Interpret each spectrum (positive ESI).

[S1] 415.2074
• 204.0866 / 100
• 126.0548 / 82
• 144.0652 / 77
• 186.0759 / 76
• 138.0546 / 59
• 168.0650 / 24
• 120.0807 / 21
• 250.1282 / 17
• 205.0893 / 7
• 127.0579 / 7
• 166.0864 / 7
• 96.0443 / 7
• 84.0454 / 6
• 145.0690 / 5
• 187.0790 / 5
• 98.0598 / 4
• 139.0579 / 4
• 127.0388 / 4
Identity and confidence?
Formula candidates: C19H31N2O8+ (86% of fragment height). Low-mass fragments fit 144.0652 C6H10NO3+, 126.0548 C6H8NO2+, 120.0807 C8H10N+, 96.0443 C5H6NO+. Commonly read as 120.0807 (phenylalanine immonium), though other structures fit. tR 0.5 min.

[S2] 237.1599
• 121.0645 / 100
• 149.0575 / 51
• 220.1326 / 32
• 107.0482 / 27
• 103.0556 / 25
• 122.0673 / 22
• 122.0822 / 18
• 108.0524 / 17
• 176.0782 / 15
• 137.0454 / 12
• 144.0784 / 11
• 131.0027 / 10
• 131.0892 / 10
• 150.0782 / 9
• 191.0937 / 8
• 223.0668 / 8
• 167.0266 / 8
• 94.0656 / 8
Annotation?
Composition C13H21N2O2+; not identified further. tR 0.8 min.

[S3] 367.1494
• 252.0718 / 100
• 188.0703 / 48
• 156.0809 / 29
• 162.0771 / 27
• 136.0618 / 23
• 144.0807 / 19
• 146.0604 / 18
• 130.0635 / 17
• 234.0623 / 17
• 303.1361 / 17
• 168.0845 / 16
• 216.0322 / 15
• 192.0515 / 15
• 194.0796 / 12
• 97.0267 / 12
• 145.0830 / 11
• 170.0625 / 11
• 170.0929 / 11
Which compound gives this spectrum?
Composition C17H23N2O7+; not identified further. A better scan would help confirm this. tR 0.8 min.

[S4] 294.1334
• 170.0963 / 100 "C12H12N+ loss of C3H8O5"
• 230.1166 / 89 "C14H16NO2+ loss of CH2O2 + H2O"
• 248.1296 / 65
• 119.0733 / 56 "C8H9N+•"
• 212.1051 / 54
• 231.1201 / 30
• 202.1220 / 28 "C13H16NO+ loss of C2H4O4"
• 120.0807 / 28 "C8H10N+ loss of C7H10O5"
• 188.1075 / 19 "C12H14NO+ loss of C3H6O4"
• 213.1083 / 19
• 184.1107 / 19
• 105.0708 / 19
• 249.1299 / 16
• 111.0450 / 15
• 143.0893 / 14
• 171.0997 / 13
• 158.0958 / 13 "C11H12N+ loss of C4H8O5"
• 91.0567 / 12
Best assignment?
C15H20NO5+; most likely C15H19NO5 as [M+H]+. No structure assigned. A better scan would help confirm this. Estimated probability 0.71. tR 1.2 min.

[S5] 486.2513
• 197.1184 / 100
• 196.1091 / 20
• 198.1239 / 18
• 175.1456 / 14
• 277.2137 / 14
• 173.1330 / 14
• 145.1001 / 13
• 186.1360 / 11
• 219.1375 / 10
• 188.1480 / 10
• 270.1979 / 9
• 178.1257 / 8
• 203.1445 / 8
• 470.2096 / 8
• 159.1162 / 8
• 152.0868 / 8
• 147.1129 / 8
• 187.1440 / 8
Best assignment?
Low-mass fragments fit 173.1330 C13H17+, 159.1162 C12H15+, 147.1129 C6H15N2O2+. tR 4.6 min.

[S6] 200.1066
• 109.0513 / 100 "C6H7NO+•"
• 200.1072 / 33 "C13H14NO+ (precursor)"
• 154.0688 / 14
• 106.0630 / 13
• 110.0576 / 12
• 167.0732 / 10 "C12H9N+•"
• 107.0743 / 10
• 186.0851 / 9
• 108.0458 / 8
• 184.0770 / 7
• 116.0717 / 7
• 152.9361 / 7
• 155.0867 / 7
• 90.9088 / 7
• 120.0437 / 7 "C7H6NO+ loss of C6H8"
• 140.9200 / 6
• 131.0698 / 5
• 165.0732 / 5
What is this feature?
C13H14NO+; most likely C13H13NO as [M+H]+. No structure assigned. Class: Benzene and substituted derivatives. A better scan would help confirm this. Estimated probability 0.93. tR 5.0 min.

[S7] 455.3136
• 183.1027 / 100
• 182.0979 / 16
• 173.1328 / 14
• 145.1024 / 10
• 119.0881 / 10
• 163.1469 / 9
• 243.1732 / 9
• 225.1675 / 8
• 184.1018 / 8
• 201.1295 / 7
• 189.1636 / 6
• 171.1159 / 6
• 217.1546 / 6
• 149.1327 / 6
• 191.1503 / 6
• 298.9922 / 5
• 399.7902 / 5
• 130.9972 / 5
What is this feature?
Low-mass fragments fit 173.1328 C13H17+, 171.1159 C13H15+, 149.1327 C11H17+. tR 5.1 min.

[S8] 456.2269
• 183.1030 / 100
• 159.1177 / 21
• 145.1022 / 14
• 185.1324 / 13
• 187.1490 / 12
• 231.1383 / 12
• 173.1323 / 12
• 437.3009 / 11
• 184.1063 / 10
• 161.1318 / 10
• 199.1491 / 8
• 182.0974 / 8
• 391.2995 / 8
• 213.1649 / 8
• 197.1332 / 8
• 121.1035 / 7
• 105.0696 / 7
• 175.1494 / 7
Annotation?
Low-mass fragments fit 173.1323 C13H17+, 161.1318 C12H17+, 105.0696 C8H9+. tR 5.3 min.

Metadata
Sample origin: Mus musculus
Mass spectrometer: impact
Material: caecum tissue
Health: healthy
Extract: methanol-water (1:1)
Method: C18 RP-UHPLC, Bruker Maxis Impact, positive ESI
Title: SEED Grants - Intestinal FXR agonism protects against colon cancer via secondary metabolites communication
Keywords: SEED Grants, Mouse, GNPS, Metabolomics
